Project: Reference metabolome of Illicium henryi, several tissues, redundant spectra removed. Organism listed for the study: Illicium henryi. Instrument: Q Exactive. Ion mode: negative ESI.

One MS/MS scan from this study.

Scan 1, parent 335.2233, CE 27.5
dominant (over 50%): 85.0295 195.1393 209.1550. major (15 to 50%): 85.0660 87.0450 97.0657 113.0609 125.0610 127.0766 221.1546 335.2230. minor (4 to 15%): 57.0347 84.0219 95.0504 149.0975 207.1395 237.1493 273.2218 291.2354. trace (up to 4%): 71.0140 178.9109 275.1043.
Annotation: Tentative composition C20H31O4-.
Fragment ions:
  m/z 335.2230 C20H31O4- (precursor)
  m/z 237.1493 C14H21O3- loss of C6H10O
  m/z 221.1546 C14H21O2-
  m/z 209.1550 C13H21O2-
  m/z 207.1395 C13H19O2-
  m/z 195.1393 C12H19O2-
  m/z 149.0975 C10H13O-
  m/z 127.0766 C7H11O2-
  m/z 125.0610 C7H9O2-
  m/z 113.0609 C6H9O2-
  m/z 97.0657 C6H9O-
  m/z 95.0504 C6H7O-
  m/z 87.0450 C4H7O2-
  m/z 85.0660 C5H9O-
  m/z 85.0295 C4H5O2-
  m/z 57.0347 C3H5O-
